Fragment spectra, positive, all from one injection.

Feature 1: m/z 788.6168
131.110 (21) 133.090 (32) [C9H11N+•] 147.105 (24) [C10H13N+•] 159.140 (16) 177.111 (38) 184.074 (100) [C5H15NO4P+] 185.075 (19) 191.128 (54) [C9H19O4+] 193.136 (21) 205.141 (35) 213.112 (32) [C11H17O4+] 215.147 (16) 231.145 (17) 235.153 (15) [C11H23O5+] 246.139 (16) 329.187 (18) [C17H30O4P+] 606.545 (21) [C38H72NO4+] 788.620 (46) [precursor]
Interpretation: Best ion formula, uncertain: C44H87NO8P+. A better scan would help confirm this. It comes off at 9.5 min.

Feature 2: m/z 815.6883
89.064 (4) 101.063 (6) 133.090 (19) 147.103 (13) [C7H15O3+] 177.120 (4) 178.125 (6) 184.075 (100) 185.080 (4) 191.128 (7) 201.132 (5) 205.149 (6) 208.139 (5) 226.951 (5) 235.149 (4) [C18H19+] 359.200 (4) 430.280 (5) 431.265 (4) [C21H40N2O5P+] 452.261 (4)
Interpretation: Likely the lipid SM 42:1;O2 (C47H95N2O6P, [M+H]+). A better scan would help confirm this. It comes off at 8.5 min.

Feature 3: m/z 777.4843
90.983 (4) 97.068 (5) 159.143 (5) 162.985 (4) 209.081 (5) [C11H13O4+] 251.125 (4) 277.195 (4) 323.188 (4) 361.269 (6) 374.907 (4) 394.174 (4) 484.281 (4) 641.457 (11) 641.516 (100) 642.512 (44) 643.528 (14) [C41H71O5+] 693.978 (4) 711.575 (4)
Interpretation: Best ion formula, uncertain: C42H75KO8P+. This ion alone may not settle the call. It comes off at 12.7 min.

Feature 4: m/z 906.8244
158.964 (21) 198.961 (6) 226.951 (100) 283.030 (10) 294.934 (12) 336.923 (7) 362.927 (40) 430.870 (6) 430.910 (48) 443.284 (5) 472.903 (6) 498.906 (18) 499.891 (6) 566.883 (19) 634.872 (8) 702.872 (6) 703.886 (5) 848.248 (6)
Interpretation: Likely salt cluster ion: C13H13O26Na14+. It comes off at 13.3 min.

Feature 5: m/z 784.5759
89.066 (7) 103.078 (7) 133.085 (21) 147.100 (16) 177.113 (29) 184.077 (100) [C12H10NO+] 186.126 (9) 189.152 (6) 191.129 (26) [C9H19O4+] 199.098 (9) [C10H15O4+] 205.146 (12) [C13H19NO+•] 219.798 (7) 235.154 (9) [C11H23O5+] 279.178 (11) 331.176 (6) 397.180 (7) 485.356 (7) 523.318 (6)
Interpretation: Best ion formula, uncertain: C44H83NO8P+. It comes off at 8.6 min.

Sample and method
Organism: Mus musculus
MS platform: maXis 4G
This injection: material: feces; time: time point 1; treatment: phenylalanocholic, leucocholic and tyrosocholic acid gavage; extract: methanol-water (7:3)
Title: Bile acids gavage experiment
